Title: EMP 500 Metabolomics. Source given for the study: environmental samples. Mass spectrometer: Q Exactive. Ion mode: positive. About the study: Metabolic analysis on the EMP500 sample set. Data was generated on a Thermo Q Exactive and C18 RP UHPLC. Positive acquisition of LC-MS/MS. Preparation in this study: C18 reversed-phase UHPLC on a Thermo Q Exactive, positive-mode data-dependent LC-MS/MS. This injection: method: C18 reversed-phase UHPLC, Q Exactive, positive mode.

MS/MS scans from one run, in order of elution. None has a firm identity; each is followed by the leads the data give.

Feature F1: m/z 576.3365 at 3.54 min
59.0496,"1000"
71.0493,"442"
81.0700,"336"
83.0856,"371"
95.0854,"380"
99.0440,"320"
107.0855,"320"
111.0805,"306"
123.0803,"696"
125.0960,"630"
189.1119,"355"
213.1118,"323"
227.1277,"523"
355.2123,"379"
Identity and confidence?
Tentative composition C28H50NO11+.
Annotated peaks: 59.0496: C3H7O+ | 71.0493: C4H7O+ | 81.0700: C6H9+ | 83.0856: C6H11+ | 95.0854: C7H11+ | 99.0440: C5H7O2+ | 107.0855: C8H11+ | 111.0805: C7H11O+ | 123.0803: C8H11O+ | 125.0960: C8H13O+ | 189.1119: C9H17O4+ | 213.1118: C11H17O4+ | 227.1277: C12H19O4+ | 355.2123: C19H31O6+

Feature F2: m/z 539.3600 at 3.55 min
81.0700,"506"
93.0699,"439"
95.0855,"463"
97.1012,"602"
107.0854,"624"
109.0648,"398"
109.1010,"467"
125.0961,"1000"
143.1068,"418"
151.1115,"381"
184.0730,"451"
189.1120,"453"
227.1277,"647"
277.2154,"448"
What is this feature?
Small ions: 143.1068 C8H15O2+, 125.0961 C8H13O+, 109.1010 C8H13+, 109.0648 C7H9O+, 107.0854 C8H11+, 97.1012 C7H13+, 95.0855 C7H11+, 93.0699 C7H9+, 81.0700 C6H9+.

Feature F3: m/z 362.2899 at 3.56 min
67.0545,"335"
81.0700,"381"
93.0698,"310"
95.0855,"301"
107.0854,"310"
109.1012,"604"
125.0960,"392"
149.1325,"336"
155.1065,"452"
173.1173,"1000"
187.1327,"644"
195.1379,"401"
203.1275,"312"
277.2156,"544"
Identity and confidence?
C19H40NO5+; most likely C19H36O5 as [M+NH4]+. No structure assigned. Class: Fatty Acyls.
Annotated peaks: 67.0545: C5H7+ | 81.0700: C6H9+ | 93.0698: C7H9+ | 95.0855: C7H11+ | 107.0854: C8H11+ | 109.1012: C8H13+ | 125.0960: C8H13O+ | 149.1325: C11H17+ | 155.1065: C9H15O2+ | 173.1173: C9H17O3+ | 187.1327: C10H19O3+ | 195.1379: C12H19O2+ | 203.1275: C10H19O4+ | 277.2156: C18H29O2+ (loss of CH11NO3)

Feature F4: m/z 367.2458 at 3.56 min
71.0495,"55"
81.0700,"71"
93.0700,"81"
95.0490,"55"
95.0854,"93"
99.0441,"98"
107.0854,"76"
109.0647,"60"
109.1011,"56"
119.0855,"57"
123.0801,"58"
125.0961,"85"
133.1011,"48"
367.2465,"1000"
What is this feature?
Tentatively the lipid FA 18:1;O3 methyl ester (C19H36O5, [M+Na]+). This ion alone may not settle the call.
Annotated peaks: 71.0495: C4H7O+ | 81.0700: C6H9+ | 93.0700: C7H9+ | 95.0490: C6H7O+ | 95.0854: C7H11+ | 99.0441: C5H7O2+ | 107.0854: C8H11+ | 109.0647: C7H9O+ | 109.1011: C8H13+ | 119.0855: C9H11+ | 123.0801: C8H11O+ | 125.0961: C8H13O+ | 133.1011: C10H13+ | 367.2465: C19H36NaO5+ (precursor)

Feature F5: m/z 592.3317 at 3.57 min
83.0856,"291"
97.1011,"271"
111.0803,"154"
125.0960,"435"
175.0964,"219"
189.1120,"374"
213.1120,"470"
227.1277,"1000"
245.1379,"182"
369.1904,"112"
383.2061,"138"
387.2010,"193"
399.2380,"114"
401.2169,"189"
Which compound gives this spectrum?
Tentative composition C28H50NO12+.
Annotated peaks: 83.0856: C6H11+ | 97.1011: C7H13+ | 111.0803: C7H11O+ | 125.0960: C8H13O+ | 175.0964: C8H15O4+ | 189.1120: C9H17O4+ | 213.1120: C11H17O4+ | 227.1277: C12H19O4+ | 245.1379: C12H21O5+ | 369.1904: C19H29O7+ | 383.2061: C20H31O7+ | 387.2010: C19H31O8+ | 399.2380: C21H35O7+ | 401.2169: C20H33O8+

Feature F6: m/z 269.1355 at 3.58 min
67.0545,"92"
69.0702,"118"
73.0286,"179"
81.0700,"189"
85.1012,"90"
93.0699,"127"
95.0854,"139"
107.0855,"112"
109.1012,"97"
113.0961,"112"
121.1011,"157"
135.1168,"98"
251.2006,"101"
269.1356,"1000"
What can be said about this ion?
Tentative composition C12H22NaO5+. This spectrum alone may not be enough to confirm it.
Annotated peaks: 67.0545: C5H7+ | 69.0702: C5H9+ | 73.0286: C3H5O2+ | 81.0700: C6H9+ | 85.1012: C6H13+ | 93.0699: C7H9+ | 95.0854: C7H11+ | 107.0855: C8H11+ | 109.1012: C8H13+ | 113.0961: C7H13O+ | 121.1011: C9H13+ | 135.1168: C10H15+ | 269.1356: C12H22NaO5+ (precursor)

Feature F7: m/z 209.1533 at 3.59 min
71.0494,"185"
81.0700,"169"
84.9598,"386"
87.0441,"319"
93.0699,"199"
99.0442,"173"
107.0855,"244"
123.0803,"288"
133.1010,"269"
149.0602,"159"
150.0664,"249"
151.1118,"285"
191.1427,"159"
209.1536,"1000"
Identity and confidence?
C13H21O2+; most likely C13H20O2 as [M+H]+. No structure assigned.
Candidates for C13H20O2 [M+H]+, with the chance of each: CC(=O)C=CC12OC1(C)CCCC2(C)C 0.07 | CC(=O)C=CC1C(C)=CC(O)CC1(C)C 0.06 | none of these 0.87
Annotated peaks: 71.0494: C4H7O+ | 81.0700: C6H9+ | 87.0441: C4H7O2+ | 93.0699: C7H9+ | 99.0442: C5H7O2+ | 107.0855: C8H11+ | 123.0803: C8H11O+ (loss of C5H10O) | 133.1010: C10H13+ (loss of C3H8O2) | 151.1118: C10H15O+ (loss of C3H6O) | 191.1427: C13H19O+ (loss of H2O) | 209.1536: C13H21O2+ (precursor)

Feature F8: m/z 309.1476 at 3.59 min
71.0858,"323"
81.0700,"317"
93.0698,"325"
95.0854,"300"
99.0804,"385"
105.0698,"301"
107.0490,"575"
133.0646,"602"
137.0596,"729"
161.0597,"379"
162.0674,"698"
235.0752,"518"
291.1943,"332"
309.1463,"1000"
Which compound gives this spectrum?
Tentative formulas, best first: C20H21O3+, score 0.73; C12H25N2O5S+, score 0.10. Under C20H21O3+: peaks explained: 235.0752 C16H11O2+, 161.0597 C10H9O2+, 137.0596 C8H9O2+, 133.0646 C9H9O+, 107.0490 C7H7O+, 105.0698 C8H9+, 99.0804 C6H11O+, 95.0854 C7H11+, 93.0698 C7H9+, 81.0700 C6H9+, 71.0858 C5H11+.

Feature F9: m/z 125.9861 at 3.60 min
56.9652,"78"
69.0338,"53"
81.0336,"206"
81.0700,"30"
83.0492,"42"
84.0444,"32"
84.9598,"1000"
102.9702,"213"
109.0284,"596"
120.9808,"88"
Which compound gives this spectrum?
Likely inorganic or metal-containing ion.

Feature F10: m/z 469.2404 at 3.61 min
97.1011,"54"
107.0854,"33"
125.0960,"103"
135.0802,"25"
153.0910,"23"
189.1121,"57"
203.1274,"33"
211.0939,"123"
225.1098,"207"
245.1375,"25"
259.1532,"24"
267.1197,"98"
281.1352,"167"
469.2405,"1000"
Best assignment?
Tentative composition C22H38NaO9+.
Annotated peaks: 97.1011: C7H13+ | 107.0854: C8H11+ | 125.0960: C8H13O+ | 135.0802: C9H11O+ | 153.0910: C9H13O2+ | 189.1121: C9H17O4+ | 203.1274: C10H19O4+ | 211.0939: C9H16NaO4+ | 225.1098: C10H18NaO4+ | 245.1375: C12H21O5+ | 259.1532: C13H23O5+ | 267.1197: C12H20NaO5+ | 281.1352: C13H22NaO5+ | 469.2405: C22H38NaO9+ (precursor)

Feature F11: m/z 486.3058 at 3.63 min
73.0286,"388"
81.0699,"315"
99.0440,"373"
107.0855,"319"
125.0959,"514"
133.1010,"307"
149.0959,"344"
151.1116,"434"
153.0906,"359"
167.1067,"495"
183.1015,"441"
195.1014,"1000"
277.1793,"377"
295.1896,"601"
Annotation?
Tentative composition C25H44NO8+. This scan alone may not settle the call.
Annotated peaks: 73.0286: C3H5O2+ | 81.0699: C6H9+ | 99.0440: C5H7O2+ | 107.0855: C8H11+ | 125.0959: C8H13O+ | 133.1010: C10H13+ | 149.0959: C10H13O+ | 151.1116: C10H15O+ | 153.0906: C9H13O2+ | 167.1067: C10H15O2+ | 183.1015: C10H15O3+ | 195.1014: C11H15O3+ | 277.1793: C17H25O3+ | 295.1896: C17H27O4+

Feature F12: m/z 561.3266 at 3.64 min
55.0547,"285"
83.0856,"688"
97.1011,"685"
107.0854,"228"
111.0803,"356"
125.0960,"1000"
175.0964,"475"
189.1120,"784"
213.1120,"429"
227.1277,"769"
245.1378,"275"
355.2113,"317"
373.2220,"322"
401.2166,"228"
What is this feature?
Tentative composition C28H49O11+.
Annotated peaks: 55.0547: C4H7+ | 83.0856: C6H11+ | 97.1011: C7H13+ | 107.0854: C8H11+ | 111.0803: C7H11O+ | 125.0960: C8H13O+ | 175.0964: C8H15O4+ | 189.1120: C9H17O4+ | 213.1120: C11H17O4+ | 227.1277: C12H19O4+ | 245.1378: C12H21O5+ | 355.2113: C19H31O6+ | 373.2220: C19H33O7+ | 401.2166: C20H33O8+

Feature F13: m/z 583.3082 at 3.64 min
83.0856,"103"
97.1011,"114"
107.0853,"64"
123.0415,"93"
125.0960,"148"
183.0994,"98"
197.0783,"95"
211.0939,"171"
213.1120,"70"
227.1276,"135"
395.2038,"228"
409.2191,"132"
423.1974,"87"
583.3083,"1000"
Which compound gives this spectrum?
Tentative composition C28H48NaO11+.
Annotated peaks: 83.0856: C6H11+ | 97.1011: C7H13+ | 107.0853: C8H11+ | 123.0415: C5H8NaO2+ | 125.0960: C8H13O+ | 183.0994: C8H16NaO3+ | 197.0783: C8H14NaO4+ | 211.0939: C9H16NaO4+ | 213.1120: C11H17O4+ | 227.1276: C12H19O4+ | 395.2038: C19H32NaO7+ | 409.2191: C20H34NaO7+ | 423.1974: C20H32NaO8+ | 583.3083: C28H48NaO11+ (precursor)

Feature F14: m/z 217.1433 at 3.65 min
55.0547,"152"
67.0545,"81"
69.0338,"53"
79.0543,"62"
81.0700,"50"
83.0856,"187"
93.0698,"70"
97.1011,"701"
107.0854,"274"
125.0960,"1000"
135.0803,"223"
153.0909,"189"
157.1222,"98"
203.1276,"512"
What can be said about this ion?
[M+H]+ of C11H20O4, probably Dimethyl azelate, COC(=O)CCCCCCCC(=O)OC. Class: Fatty Acyls.
Candidates for C11H20O4 [M+H]+, with the chance of each: Dimethyl azelate, COC(=O)CCCCCCCC(=O)OC 0.71 | 10-Methoxy-10-oxodecanoic acid, COC(=O)CCCCCCCCC(=O)O 0.04 | none of these 0.25
Annotated peaks: 55.0547: C4H7+ | 67.0545: C5H7+ | 69.0338: C4H5O+ | 79.0543: C6H7+ | 81.0700: C6H9+ | 83.0856: C6H11+ | 93.0698: C7H9+ | 97.1011: C7H13+ | 107.0854: C8H11+ | 125.0960: C8H13O+ (loss of C3H8O3) | 135.0803: C9H11O+ (loss of C2H10O3) | 153.0909: C9H13O2+ (loss of C2H8O2) | 157.1222: C9H17O2+ (piece *CCCCCCCC(=O)OC) | 203.1276: C10H19O4+ (loss of CH2)

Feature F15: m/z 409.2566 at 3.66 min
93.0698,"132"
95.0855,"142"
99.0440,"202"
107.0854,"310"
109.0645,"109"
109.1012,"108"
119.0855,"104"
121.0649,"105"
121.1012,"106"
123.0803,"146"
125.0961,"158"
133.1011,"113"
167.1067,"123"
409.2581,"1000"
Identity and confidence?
C21H38NaO6+; most likely C21H38O6 as [M+Na]+. No structure assigned. This ion alone may not settle the call.
Annotated peaks: 93.0698: C7H9+ | 95.0855: C7H11+ | 99.0440: C5H7O2+ | 107.0854: C8H11+ | 109.0645: C7H9O+ | 109.1012: C8H13+ | 119.0855: C9H11+ | 121.0649: C8H9O+ | 121.1012: C9H13+ | 123.0803: C8H11O+ | 125.0961: C8H13O+ | 133.1011: C10H13+ | 167.1067: C10H15O2+ | 409.2581: C21H38NaO6+ (precursor)
